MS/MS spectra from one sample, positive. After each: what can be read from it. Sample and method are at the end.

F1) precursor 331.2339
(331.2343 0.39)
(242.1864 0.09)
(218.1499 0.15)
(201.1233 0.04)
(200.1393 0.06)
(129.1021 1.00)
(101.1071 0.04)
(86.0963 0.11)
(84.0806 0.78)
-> C15H31N4O4+; most likely C15H30N4O4 as [M+H]+. No structure assigned. Likely class: Polypeptides. Confidence 0.98. Retention time: 96 s.
Ranked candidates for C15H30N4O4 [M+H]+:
- Ile-Lys-Ala, CCC(C)C(N)C(=O)NC(CCCCN)C(=O)NC(C)C(=O)O: 0.10
- Leu-Lys-Ala, CC(C)CC(N)C(=O)NC(CCCCN)C(=O)NC(C)C(=O)O: 0.03
- something else: 0.87
Peak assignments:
- 331.2343: C15H31N4O4+ (precursor)
- 242.1864: C12H24N3O2+
- 218.1499: C9H20N3O3+
- 201.1233: C9H17N2O3+
- 200.1393: C9H18N3O2+
- 129.1021: C6H13N2O+
- 86.0963: C5H12N+
- 84.0806: C5H10N+

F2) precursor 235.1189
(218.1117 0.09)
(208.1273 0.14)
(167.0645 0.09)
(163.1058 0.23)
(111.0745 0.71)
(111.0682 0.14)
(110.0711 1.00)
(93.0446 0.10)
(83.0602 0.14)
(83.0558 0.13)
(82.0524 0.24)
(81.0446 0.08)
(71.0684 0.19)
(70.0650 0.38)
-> [M+H]+ of C11H14N4O2, probably Cyclo(his-pro), O=C1C(Cc2cnc[nH]2)N=C(O)C2CCCN12. Likely class: Carboxylic acids and derivatives. Confidence 0.83. Retention time: 97 s.
Ranked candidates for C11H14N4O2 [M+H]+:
- Cyclo(his-pro), O=C1C(Cc2cnc[nH]2)N=C(O)C2CCCN12: 0.83
- something else: 0.17
Peak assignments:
- 110.0711: C5H8N3+ histidine immonium
- 93.0446: C5H5N2+
- 83.0602: C4H7N2+ (piece *Cc1cnc[nH]1)
- 81.0446: C4H5N2+ (piece *Cc1cnc[nH]1)
- 70.0650: C4H8N+ pyrrolinium (proline/pyrrolidine immonium)

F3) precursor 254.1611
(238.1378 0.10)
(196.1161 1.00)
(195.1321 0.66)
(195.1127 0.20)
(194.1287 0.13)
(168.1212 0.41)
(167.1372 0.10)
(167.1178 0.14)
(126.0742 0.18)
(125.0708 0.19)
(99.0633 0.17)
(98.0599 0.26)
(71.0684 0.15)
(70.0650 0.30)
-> Best ion formula, uncertain: C11H20N5O2+. Much of the strong signal is not assigned to this ion. Retention time: 98 s.

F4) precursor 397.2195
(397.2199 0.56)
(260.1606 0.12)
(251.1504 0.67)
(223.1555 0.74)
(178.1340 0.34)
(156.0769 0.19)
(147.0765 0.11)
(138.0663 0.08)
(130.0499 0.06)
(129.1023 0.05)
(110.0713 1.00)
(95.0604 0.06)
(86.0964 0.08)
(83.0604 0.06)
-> [M+H]+ of C17H28N6O5; a weak lead is CCC(C)C(NC(=O)C(N)Cc1cnc[nH]1)C(=O)NC(CCC(N)=O)C(=O)O or something close to it. Likely class: Polypeptides. Confidence 0.52. Retention time: 99 s.
Ranked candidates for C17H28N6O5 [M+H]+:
- CCC(C)C(NC(=O)C(N)Cc1cnc[nH]1)C(=O)NC(CCC(N)=O)C(=O)O: 0.16
- CC(C)CC(NC(=O)C(N)Cc1cnc[nH]1)C(=O)NC(CCC(N)=O)C(=O)O: 0.10
- something else: 0.74
Peak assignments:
- 397.2199: C17H29N6O5+ (precursor)
- 260.1606: C11H22N3O4+
- 251.1504: C12H19N4O2+
- 223.1555: C11H19N4O+
- 178.1340: C10H16N3+
- 156.0769: C6H10N3O2+
- 147.0765: C5H11N2O3+
- 138.0663: C6H8N3O+
- 130.0499: C5H8NO3+
- 129.1023: C6H13N2O+
- 110.0713: C5H8N3+
- 95.0604: C5H7N2+
- 86.0964: C5H12N+
- 83.0604: C4H7N2+

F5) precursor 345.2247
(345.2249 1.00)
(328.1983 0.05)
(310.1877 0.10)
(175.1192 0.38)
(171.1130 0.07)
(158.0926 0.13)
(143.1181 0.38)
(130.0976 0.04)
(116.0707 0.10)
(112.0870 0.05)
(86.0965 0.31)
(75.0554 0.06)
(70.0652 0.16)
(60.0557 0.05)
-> [M+H]+ of C14H28N6O4; a weak lead is Gly-Ile-Arg, CCC(C)C(NC(=O)CN)C(=O)NC(CCCN=C(N)N)C(=O)O or something close to it. Likely class: Polypeptides. Confidence 0.52. Retention time: 101 s.
Peak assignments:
- 345.2249: C14H29N6O4+ (precursor)
- 328.1983: C14H26N5O4+
- 310.1877: C14H24N5O3+
- 175.1192: C6H15N4O2+
- 171.1130: C8H15N2O2+
- 158.0926: C6H12N3O2+
- 143.1181: C7H15N2O+
- 130.0976: C5H12N3O+
- 116.0707: C5H10NO2+
- 112.0870: C5H10N3+
- 86.0965: C5H12N+
- 75.0554: C2H7N2O+
- 70.0652: C4H8N+

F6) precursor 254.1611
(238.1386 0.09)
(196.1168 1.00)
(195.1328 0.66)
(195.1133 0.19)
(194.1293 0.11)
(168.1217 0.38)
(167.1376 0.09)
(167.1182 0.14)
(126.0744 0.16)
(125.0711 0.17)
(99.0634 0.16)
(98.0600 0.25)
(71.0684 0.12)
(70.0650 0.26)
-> Best ion formula, uncertain: C11H20N5O2+. Much of the strong signal is not assigned to this ion. Retention time: 101 s.

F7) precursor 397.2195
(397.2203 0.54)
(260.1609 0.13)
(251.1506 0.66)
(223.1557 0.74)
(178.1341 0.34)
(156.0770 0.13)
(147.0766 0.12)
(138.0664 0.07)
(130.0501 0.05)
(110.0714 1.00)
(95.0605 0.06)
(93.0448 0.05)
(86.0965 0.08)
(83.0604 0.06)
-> [M+H]+ of C17H28N6O5; a weak lead is CCC(C)C(NC(=O)C(N)Cc1cnc[nH]1)C(=O)NC(CCC(N)=O)C(=O)O or something close to it. Likely class: Polypeptides. Confidence 0.52. Retention time: 103 s.
Ranked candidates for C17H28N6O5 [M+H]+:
- CCC(C)C(NC(=O)C(N)Cc1cnc[nH]1)C(=O)NC(CCC(N)=O)C(=O)O: 0.16
- CC(C)CC(NC(=O)C(N)Cc1cnc[nH]1)C(=O)NC(CCC(N)=O)C(=O)O: 0.10
- something else: 0.74
Peak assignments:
- 397.2203: C17H29N6O5+ (precursor)
- 260.1609: C11H22N3O4+
- 251.1506: C12H19N4O2+
- 223.1557: C11H19N4O+
- 178.1341: C10H16N3+
- 156.0770: C6H10N3O2+
- 147.0766: C5H11N2O3+
- 138.0664: C6H8N3O+
- 130.0501: C5H8NO3+
- 110.0714: C5H8N3+
- 95.0605: C5H7N2+
- 93.0448: C5H5N2+
- 86.0965: C5H12N+
- 83.0604: C4H7N2+

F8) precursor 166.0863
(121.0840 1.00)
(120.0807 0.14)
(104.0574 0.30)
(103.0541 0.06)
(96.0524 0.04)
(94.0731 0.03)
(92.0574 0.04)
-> Ion formula C9H12NO2+; adduct and structure open. Much of the strong signal is not assigned to this ion. Retention time: 103 s.

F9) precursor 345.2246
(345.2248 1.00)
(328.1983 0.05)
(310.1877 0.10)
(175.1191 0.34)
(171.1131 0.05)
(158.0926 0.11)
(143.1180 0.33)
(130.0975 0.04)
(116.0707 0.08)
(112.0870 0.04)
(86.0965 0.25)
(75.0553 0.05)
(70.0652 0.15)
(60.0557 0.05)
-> [M+H]+ of C14H28N6O4; a weak lead is Gly-Ile-Arg, CCC(C)C(NC(=O)CN)C(=O)NC(CCCN=C(N)N)C(=O)O or something close to it. Likely class: Polypeptides. Confidence 0.52. Retention time: 104 s.
Peak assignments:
- 345.2248: C14H29N6O4+ (precursor)
- 328.1983: C14H26N5O4+
- 310.1877: C14H24N5O3+
- 175.1191: C6H15N4O2+
- 171.1131: C8H15N2O2+
- 158.0926: C6H12N3O2+
- 143.1180: C7H15N2O+
- 130.0975: C5H12N3O+
- 116.0707: C5H10NO2+
- 112.0870: C5H10N3+
- 86.0965: C5H12N+
- 75.0553: C2H7N2O+
- 70.0652: C4H8N+

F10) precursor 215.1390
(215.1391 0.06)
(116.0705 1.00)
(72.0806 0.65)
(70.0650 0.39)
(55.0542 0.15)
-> [M+H]+ of C10H18N2O3; probably Valylproline, CC(C)C(N)C(=O)N1CCCC1C(=O)O or a near isomer. Likely class: Carboxylic acids and derivatives. Confidence 0.76. Retention time: 105 s.
Ranked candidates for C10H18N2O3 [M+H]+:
- Valylproline, CC(C)C(N)C(=O)N1CCCC1C(=O)O: 0.76
- something else: 0.24
Peak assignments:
- 215.1391: C10H19N2O3+ (precursor)
- 116.0705: C5H10NO2+
- 72.0806: C4H10N+
- 70.0650: C4H8N+
- 55.0542: C4H7+

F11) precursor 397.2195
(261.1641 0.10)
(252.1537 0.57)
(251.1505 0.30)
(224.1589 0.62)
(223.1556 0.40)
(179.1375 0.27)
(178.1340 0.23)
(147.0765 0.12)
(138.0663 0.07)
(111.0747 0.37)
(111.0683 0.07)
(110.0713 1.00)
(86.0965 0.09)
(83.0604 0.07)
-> [M+H]+ of C17H28N6O5; a weak lead is CCC(C)C(NC(=O)C(N)Cc1cnc[nH]1)C(=O)NC(CCC(N)=O)C(=O)O or something close to it. Likely class: Polypeptides. Confidence 0.51. Retention time: 105 s.
Ranked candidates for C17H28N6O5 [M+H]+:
- CCC(C)C(NC(=O)C(N)Cc1cnc[nH]1)C(=O)NC(CCC(N)=O)C(=O)O: 0.14
- something else: 0.86
Peak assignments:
- 251.1505: C12H19N4O2+
- 223.1556: C11H19N4O+
- 178.1340: C10H16N3+
- 147.0765: C5H11N2O3+
- 138.0663: C6H8N3O+
- 110.0713: C5H8N3+
- 86.0965: C5H12N+
- 83.0604: C4H7N2+

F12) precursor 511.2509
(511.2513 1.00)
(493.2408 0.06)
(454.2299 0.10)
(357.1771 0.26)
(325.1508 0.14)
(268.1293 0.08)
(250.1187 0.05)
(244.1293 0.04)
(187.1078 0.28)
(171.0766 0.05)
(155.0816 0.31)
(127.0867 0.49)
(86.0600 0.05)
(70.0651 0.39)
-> [M+H]+ of C22H34N6O8; a weak lead is CC(NC(=O)C1CCCN1C(=O)CNC(=O)C1CC(O)CN1C(=O)C1CCCN1C(=O)CN)C(=O)O or something close to it. Likely class: Polypeptides. Confidence 0.64. Retention time: 107 s.
Ranked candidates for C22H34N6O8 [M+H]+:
- CC(NC(=O)C1CCCN1C(=O)CNC(=O)C1CC(O)CN1C(=O)C1CCCN1C(=O)CN)C(=O)O: 0.64
- something else: 0.36
Peak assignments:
- 511.2513: C22H35N6O8+ (precursor)
- 493.2408: C22H33N6O7+
- 454.2299: C20H32N5O7+
- 357.1771: C15H25N4O6+
- 325.1508: C14H21N4O5+
- 268.1293: C12H18N3O4+
- 250.1187: C12H16N3O3+
- 244.1293: C10H18N3O4+
- 187.1078: C8H15N2O3+
- 171.0766: C7H11N2O3+
- 155.0816: C7H11N2O2+
- 127.0867: C6H11N2O+
- 86.0600: C4H8NO+
- 70.0651: C4H8N+

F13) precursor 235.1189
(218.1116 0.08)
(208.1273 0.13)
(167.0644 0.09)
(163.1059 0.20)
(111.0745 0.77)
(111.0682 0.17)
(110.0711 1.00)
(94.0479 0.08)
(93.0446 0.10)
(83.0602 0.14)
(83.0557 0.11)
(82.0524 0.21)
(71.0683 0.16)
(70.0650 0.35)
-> [M+H]+ of C11H14N4O2, probably Cyclo(his-pro), O=C1C(Cc2cnc[nH]2)N=C(O)C2CCCN12. Likely class: Carboxylic acids and derivatives. Confidence 0.83. Retention time: 107 s.
Ranked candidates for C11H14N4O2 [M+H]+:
- Cyclo(his-pro), O=C1C(Cc2cnc[nH]2)N=C(O)C2CCCN12: 0.83
- something else: 0.17
Peak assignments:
- 110.0711: C5H8N3+ histidine immonium
- 93.0446: C5H5N2+
- 83.0602: C4H7N2+ (piece *Cc1cnc[nH]1)
- 70.0650: C4H8N+ pyrrolinium (proline/pyrrolidine immonium)

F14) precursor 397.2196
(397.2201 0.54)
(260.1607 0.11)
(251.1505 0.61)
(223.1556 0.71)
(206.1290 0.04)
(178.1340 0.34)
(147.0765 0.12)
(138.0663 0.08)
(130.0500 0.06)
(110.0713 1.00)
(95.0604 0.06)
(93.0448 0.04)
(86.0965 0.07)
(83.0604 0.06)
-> [M+H]+ of C17H28N6O5; a weak lead is CCC(C)C(NC(=O)C(N)Cc1cnc[nH]1)C(=O)NC(CCC(N)=O)C(=O)O or something close to it. Likely class: Polypeptides. Confidence 0.52. Retention time: 109 s.
Ranked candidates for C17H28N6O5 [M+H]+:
- CCC(C)C(NC(=O)C(N)Cc1cnc[nH]1)C(=O)NC(CCC(N)=O)C(=O)O: 0.16
- CC(C)CC(NC(=O)C(N)Cc1cnc[nH]1)C(=O)NC(CCC(N)=O)C(=O)O: 0.10
- something else: 0.74
Peak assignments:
- 397.2201: C17H29N6O5+ (precursor)
- 260.1607: C11H22N3O4+
- 251.1505: C12H19N4O2+
- 223.1556: C11H19N4O+
- 178.1340: C10H16N3+
- 147.0765: C5H11N2O3+
- 138.0663: C6H8N3O+
- 130.0500: C5H8NO3+
- 110.0713: C5H8N3+
- 95.0604: C5H7N2+
- 93.0448: C5H5N2+
- 86.0965: C5H12N+
- 83.0604: C4H7N2+

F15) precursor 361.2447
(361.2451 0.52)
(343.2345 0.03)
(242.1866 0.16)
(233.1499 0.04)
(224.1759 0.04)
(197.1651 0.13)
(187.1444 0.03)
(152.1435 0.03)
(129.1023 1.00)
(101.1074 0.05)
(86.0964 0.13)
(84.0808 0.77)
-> [M+H]+ of C16H32N4O5; a weak lead is Leu-Lys-Thr, CC(C)CC(N)C(=O)NC(CCCCN)C(=O)NC(C(=O)O)C(C)O or something close to it. Likely class: Polypeptides. Confidence 0.51. Retention time: 109 s.
Peak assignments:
- 361.2451: C16H33N4O5+ (precursor)
- 242.1866: C12H24N3O2+
- 233.1499: C10H21N2O4+
- 224.1759: C12H22N3O+
- 197.1651: C11H21N2O+
- 129.1023: C6H13N2O+
- 101.1074: C5H13N2+
- 86.0964: C5H12N+
- 84.0808: C5H10N+

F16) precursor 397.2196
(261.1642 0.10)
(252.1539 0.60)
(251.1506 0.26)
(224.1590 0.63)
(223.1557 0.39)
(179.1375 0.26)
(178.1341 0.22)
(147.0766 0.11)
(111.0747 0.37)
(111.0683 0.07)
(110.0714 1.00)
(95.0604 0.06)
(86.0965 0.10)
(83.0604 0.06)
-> [M+H]+ of C17H28N6O5; a weak lead is CCC(C)C(NC(=O)C(N)Cc1cnc[nH]1)C(=O)NC(CCC(N)=O)C(=O)O or something close to it. Likely class: Polypeptides. Confidence 0.51. Retention time: 109 s.
Ranked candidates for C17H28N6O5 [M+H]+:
- CCC(C)C(NC(=O)C(N)Cc1cnc[nH]1)C(=O)NC(CCC(N)=O)C(=O)O: 0.14
- something else: 0.86
Peak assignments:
- 251.1506: C12H19N4O2+
- 223.1557: C11H19N4O+
- 178.1341: C10H16N3+
- 147.0766: C5H11N2O3+
- 110.0714: C5H8N3+
- 95.0604: C5H7N2+
- 86.0965: C5H12N+
- 83.0604: C4H7N2+

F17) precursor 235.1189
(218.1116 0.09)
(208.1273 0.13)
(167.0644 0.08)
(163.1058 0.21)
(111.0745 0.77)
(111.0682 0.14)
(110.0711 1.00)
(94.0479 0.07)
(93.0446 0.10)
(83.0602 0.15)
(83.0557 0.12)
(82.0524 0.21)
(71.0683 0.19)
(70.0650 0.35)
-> [M+H]+ of C11H14N4O2, probably Cyclo(his-pro), O=C1C(Cc2cnc[nH]2)N=C(O)C2CCCN12. Likely class: Carboxylic acids and derivatives. Confidence 0.83. Retention time: 110 s.
Ranked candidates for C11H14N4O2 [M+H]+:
- Cyclo(his-pro), O=C1C(Cc2cnc[nH]2)N=C(O)C2CCCN12: 0.83
- something else: 0.17
Peak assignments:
- 110.0711: C5H8N3+ histidine immonium
- 93.0446: C5H5N2+
- 83.0602: C4H7N2+ (piece *Cc1cnc[nH]1)
- 70.0650: C4H8N+ pyrrolinium (proline/pyrrolidine immonium)

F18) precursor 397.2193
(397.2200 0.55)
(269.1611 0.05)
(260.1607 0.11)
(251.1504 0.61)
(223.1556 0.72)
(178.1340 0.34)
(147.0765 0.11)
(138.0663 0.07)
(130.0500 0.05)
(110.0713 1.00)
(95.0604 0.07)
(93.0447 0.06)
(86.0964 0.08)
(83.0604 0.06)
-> [M+H]+ of C17H28N6O5; a weak lead is CCC(C)C(NC(=O)C(N)Cc1cnc[nH]1)C(=O)NC(CCC(N)=O)C(=O)O or something close to it. Likely class: Polypeptides. Confidence 0.52. Retention time: 112 s.
Ranked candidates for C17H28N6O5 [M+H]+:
- CCC(C)C(NC(=O)C(N)Cc1cnc[nH]1)C(=O)NC(CCC(N)=O)C(=O)O: 0.16
- CC(C)CC(NC(=O)C(N)Cc1cnc[nH]1)C(=O)NC(CCC(N)=O)C(=O)O: 0.10
- something else: 0.74
Peak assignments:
- 397.2200: C17H29N6O5+ (precursor)
- 269.1611: C12H21N4O3+
- 260.1607: C11H22N3O4+
- 251.1504: C12H19N4O2+
- 223.1556: C11H19N4O+
- 178.1340: C10H16N3+
- 147.0765: C5H11N2O3+
- 138.0663: C6H8N3O+
- 130.0500: C5H8NO3+
- 110.0713: C5H8N3+
- 95.0604: C5H7N2+
- 93.0447: C5H5N2+
- 86.0964: C5H12N+
- 83.0604: C4H7N2+

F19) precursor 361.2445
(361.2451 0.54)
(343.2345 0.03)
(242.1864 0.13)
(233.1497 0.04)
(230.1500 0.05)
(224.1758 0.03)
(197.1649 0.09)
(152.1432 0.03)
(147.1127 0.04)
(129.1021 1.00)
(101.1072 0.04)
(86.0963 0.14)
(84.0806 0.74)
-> [M+H]+ of C16H32N4O5; a weak lead is Leu-Lys-Thr, CC(C)CC(N)C(=O)NC(CCCCN)C(=O)NC(C(=O)O)C(C)O or something close to it. Likely class: Polypeptides. Confidence 0.51. Retention time: 112 s.
Peak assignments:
- 361.2451: C16H33N4O5+ (precursor)
- 242.1864: C12H24N3O2+
- 233.1497: C10H21N2O4+
- 230.1500: C10H20N3O3+
- 197.1649: C11H21N2O+
- 147.1127: C6H15N2O2+
- 129.1021: C6H13N2O+
- 101.1072: C5H13N2+
- 86.0963: C5H12N+
- 84.0806: C5H10N+

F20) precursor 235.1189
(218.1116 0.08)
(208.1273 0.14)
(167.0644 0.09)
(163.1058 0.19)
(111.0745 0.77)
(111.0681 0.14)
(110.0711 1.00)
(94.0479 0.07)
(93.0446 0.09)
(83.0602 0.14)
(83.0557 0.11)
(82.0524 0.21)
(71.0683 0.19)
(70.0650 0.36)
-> [M+H]+ of C11H14N4O2, probably Cyclo(his-pro), O=C1C(Cc2cnc[nH]2)N=C(O)C2CCCN12. Likely class: Carboxylic acids and derivatives. Confidence 0.83. Retention time: 114 s.
Ranked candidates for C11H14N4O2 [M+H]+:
- Cyclo(his-pro), O=C1C(Cc2cnc[nH]2)N=C(O)C2CCCN12: 0.83
- something else: 0.17
Peak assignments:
- 110.0711: C5H8N3+ histidine immonium
- 93.0446: C5H5N2+
- 83.0602: C4H7N2+ (piece *Cc1cnc[nH]1)
- 70.0650: C4H8N+ pyrrolinium (proline/pyrrolidine immonium)

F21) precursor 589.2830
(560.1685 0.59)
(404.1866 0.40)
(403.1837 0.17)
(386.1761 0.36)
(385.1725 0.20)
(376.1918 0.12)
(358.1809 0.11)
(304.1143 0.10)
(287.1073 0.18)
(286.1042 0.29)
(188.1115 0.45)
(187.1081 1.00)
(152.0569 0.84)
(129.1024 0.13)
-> C24H41N6O11+; most likely C24H40N6O11 as [M+H]+. No structure assigned. Likely class: Carboxylic acids and derivatives. This scan alone may not settle the call. Confidence 0.87. Retention time: 115 s.
Peak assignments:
- 404.1866: C13H30N3O11+
- 403.1837: C18H29NO9+•
- 386.1761: C13H28N3O10+
- 385.1725: C18H27NO8+•
- 376.1918: C12H30N3O10+
- 358.1809: C12H28N3O9+
- 304.1143: C11H18N3O7+
- 286.1042: C13H18O7+•
- 187.1081: C8H15N2O3+
- 152.0569: C5H6N5O+
- 129.1024: C6H13N2O+

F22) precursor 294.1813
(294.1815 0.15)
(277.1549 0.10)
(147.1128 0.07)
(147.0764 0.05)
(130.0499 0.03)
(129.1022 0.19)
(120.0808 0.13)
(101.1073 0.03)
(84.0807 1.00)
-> [M+H]+ of C15H23N3O3; a weak lead is Lysylphenylalanine, NCCCCC(N)C(=O)NC(Cc1ccccc1)C(=O)O or something close to it. Likely class: Carboxylic acids and derivatives. Confidence 0.59. Retention time: 115 s.
Ranked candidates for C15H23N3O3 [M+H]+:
- Lysylphenylalanine, NCCCCC(N)C(=O)NC(Cc1ccccc1)C(=O)O: 0.59
- phenylalanyllysine, NCCCCC(NC(=O)C(N)Cc1ccccc1)C(=O)O: 0.06
- something else: 0.35
Peak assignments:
- 294.1815: C15H24N3O3+ (precursor)
- 277.1549: C15H21N2O3+
- 147.1128: C6H15N2O2+
- 147.0764: C5H11N2O3+
- 129.1022: C6H13N2O+
- 120.0808: C8H10N+
- 84.0807: C5H10N+

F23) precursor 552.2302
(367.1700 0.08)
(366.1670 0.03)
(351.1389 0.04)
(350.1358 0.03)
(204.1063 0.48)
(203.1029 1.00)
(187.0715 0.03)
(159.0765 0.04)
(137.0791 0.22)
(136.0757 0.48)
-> [M+H]+ of C24H33N5O10; a weak lead is CC(NC(=O)C(N)CC(=O)O)C(=O)NC(Cc1ccc(O)cc1)C(=O)N1CCCC1C(=O)NC(CO)C(=O)O or something close to it. Likely class: Polypeptides. Confidence 0.54. Retention time: 115 s.
Ranked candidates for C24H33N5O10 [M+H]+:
- CC(NC(=O)C(N)CC(=O)O)C(=O)NC(Cc1ccc(O)cc1)C(=O)N1CCCC1C(=O)NC(CO)C(=O)O: 0.54
- something else: 0.46
Peak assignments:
- 367.1700: C14H27N2O9+
- 351.1389: C13H23N2O9+
- 203.1029: C8H15N2O4+
- 159.0765: C6H11N2O3+
- 136.0757: C8H10NO+

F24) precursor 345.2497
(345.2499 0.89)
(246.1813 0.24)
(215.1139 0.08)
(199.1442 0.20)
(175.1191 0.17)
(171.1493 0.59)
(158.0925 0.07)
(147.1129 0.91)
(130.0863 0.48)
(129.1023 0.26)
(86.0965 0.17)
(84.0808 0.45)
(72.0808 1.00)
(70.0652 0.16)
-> [M+H]+ of C16H32N4O4; a weak lead is valylvalyllysine, CC(C)C(N)C(=O)NC(C(=O)NC(CCCCN)C(=O)O)C(C)C or something close to it. Likely class: Polypeptides. Confidence 0.65. Retention time: 116 s.
Ranked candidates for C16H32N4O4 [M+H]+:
- valylvalyllysine, CC(C)C(N)C(=O)NC(C(=O)NC(CCCCN)C(=O)O)C(C)C: 0.65
- something else: 0.35
Peak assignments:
- 345.2499: C16H33N4O4+ (precursor)
- 246.1813: C11H24N3O3+
- 215.1139: C8H15N4O3+
- 199.1442: C10H19N2O2+
- 175.1191: C6H15N4O2+
- 171.1493: C9H19N2O+
- 158.0925: C6H12N3O2+
- 147.1129: C6H15N2O2+
- 130.0863: C6H12NO2+
- 129.1023: C6H13N2O+
- 86.0965: C5H12N+
- 84.0808: C5H10N+
- 72.0808: C4H10N+
- 70.0652: C4H8N+

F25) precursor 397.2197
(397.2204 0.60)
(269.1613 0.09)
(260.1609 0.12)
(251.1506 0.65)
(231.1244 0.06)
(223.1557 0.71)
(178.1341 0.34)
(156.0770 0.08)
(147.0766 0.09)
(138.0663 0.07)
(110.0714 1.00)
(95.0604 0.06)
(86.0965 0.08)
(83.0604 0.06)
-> [M+H]+ of C17H28N6O5; a weak lead is CCC(C)C(NC(=O)C(N)Cc1cnc[nH]1)C(=O)NC(CCC(N)=O)C(=O)O or something close to it. Likely class: Polypeptides. Confidence 0.52. Retention time: 116 s.
Ranked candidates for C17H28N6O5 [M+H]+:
- CCC(C)C(NC(=O)C(N)Cc1cnc[nH]1)C(=O)NC(CCC(N)=O)C(=O)O: 0.15
- CC(C)CC(NC(=O)C(N)Cc1cnc[nH]1)C(=O)NC(CCC(N)=O)C(=O)O: 0.10
- something else: 0.75
Peak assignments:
- 397.2204: C17H29N6O5+ (precursor)
- 269.1613: C12H21N4O3+
- 260.1609: C11H22N3O4+
- 251.1506: C12H19N4O2+
- 231.1244: C12H15N4O+
- 223.1557: C11H19N4O+
- 178.1341: C10H16N3+
- 156.0770: C6H10N3O2+
- 147.0766: C5H11N2O3+
- 138.0663: C6H8N3O+
- 110.0714: C5H8N3+
- 95.0604: C5H7N2+
- 86.0965: C5H12N+
- 83.0604: C4H7N2+

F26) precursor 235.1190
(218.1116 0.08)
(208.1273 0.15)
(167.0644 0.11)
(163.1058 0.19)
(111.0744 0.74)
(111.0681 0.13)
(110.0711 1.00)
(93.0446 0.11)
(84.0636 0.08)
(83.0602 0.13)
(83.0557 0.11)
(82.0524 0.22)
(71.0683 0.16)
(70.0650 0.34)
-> [M+H]+ of C11H14N4O2, probably Cyclo(his-pro), O=C1C(Cc2cnc[nH]2)N=C(O)C2CCCN12. Likely class: Carboxylic acids and derivatives. Confidence 0.83. Retention time: 117 s.
Ranked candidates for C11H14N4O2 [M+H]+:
- Cyclo(his-pro), O=C1C(Cc2cnc[nH]2)N=C(O)C2CCCN12: 0.83
- something else: 0.17
Peak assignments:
- 110.0711: C5H8N3+ histidine immonium
- 93.0446: C5H5N2+
- 83.0602: C4H7N2+ (piece *Cc1cnc[nH]1)
- 70.0650: C4H8N+ pyrrolinium (proline/pyrrolidine immonium)

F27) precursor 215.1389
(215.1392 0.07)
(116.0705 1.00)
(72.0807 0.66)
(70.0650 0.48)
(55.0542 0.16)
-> [M+H]+ of C10H18N2O3; probably Valylproline, CC(C)C(N)C(=O)N1CCCC1C(=O)O or a near isomer. Likely class: Carboxylic acids and derivatives. Confidence 0.76. Retention time: 118 s.
Ranked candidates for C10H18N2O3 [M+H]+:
- Valylproline, CC(C)C(N)C(=O)N1CCCC1C(=O)O: 0.76
- something else: 0.24
Peak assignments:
- 215.1392: C10H19N2O3+ (precursor)
- 116.0705: C5H10NO2+
- 72.0807: C4H10N+
- 70.0650: C4H8N+
- 55.0542: C4H7+

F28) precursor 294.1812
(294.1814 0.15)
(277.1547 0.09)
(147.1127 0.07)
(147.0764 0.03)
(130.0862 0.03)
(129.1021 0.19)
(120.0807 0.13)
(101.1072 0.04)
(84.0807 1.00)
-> [M+H]+ of C15H23N3O3; a weak lead is Lysylphenylalanine, NCCCCC(N)C(=O)NC(Cc1ccccc1)C(=O)O or something close to it. Likely class: Carboxylic acids and derivatives. Confidence 0.59. Retention time: 118 s.
Ranked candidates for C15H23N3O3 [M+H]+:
- Lysylphenylalanine, NCCCCC(N)C(=O)NC(Cc1ccccc1)C(=O)O: 0.59
- phenylalanyllysine, NCCCCC(NC(=O)C(N)Cc1ccccc1)C(=O)O: 0.06
- something else: 0.35
Peak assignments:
- 294.1814: C15H24N3O3+ (precursor)
- 277.1547: C15H21N2O3+
- 147.1127: C6H15N2O2+
- 129.1021: C6H13N2O+
- 120.0807: C8H10N+
- 84.0807: C5H10N+

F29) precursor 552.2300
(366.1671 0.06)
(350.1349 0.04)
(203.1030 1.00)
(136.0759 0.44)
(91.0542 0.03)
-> [M+H]+ of C24H33N5O10; a weak lead is CC(NC(=O)C(N)CC(=O)O)C(=O)NC(Cc1ccc(O)cc1)C(=O)N1CCCC1C(=O)NC(CO)C(=O)O or something close to it. Likely class: Polypeptides. Confidence 0.55. Retention time: 119 s.
Ranked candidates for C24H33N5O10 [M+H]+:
- CC(NC(=O)C(N)CC(=O)O)C(=O)NC(Cc1ccc(O)cc1)C(=O)N1CCCC1C(=O)NC(CO)C(=O)O: 0.55
- something else: 0.45
Peak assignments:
- 203.1030: C8H15N2O4+
- 136.0759: C8H10NO+

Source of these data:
Source: Bifidobacterium longum
Acquired on: Orbitrap Fusion Lumos
Preparation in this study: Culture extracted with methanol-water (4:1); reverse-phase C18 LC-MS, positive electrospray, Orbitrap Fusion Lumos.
Study design: Bifidobacterium longum was grown for 8 hours with or without a bile salt hydrolase inhibitor (GR-7) and with cholic acid and deoxycholic acid. The study examines how inhibiting bile salt hydrolase changes the metabolome, with media and blank controls.
Treatment: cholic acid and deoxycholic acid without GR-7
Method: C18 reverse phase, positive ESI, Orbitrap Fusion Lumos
Extract: methanol-water (4:1)
Time: 8 hours
Material: culture
Study: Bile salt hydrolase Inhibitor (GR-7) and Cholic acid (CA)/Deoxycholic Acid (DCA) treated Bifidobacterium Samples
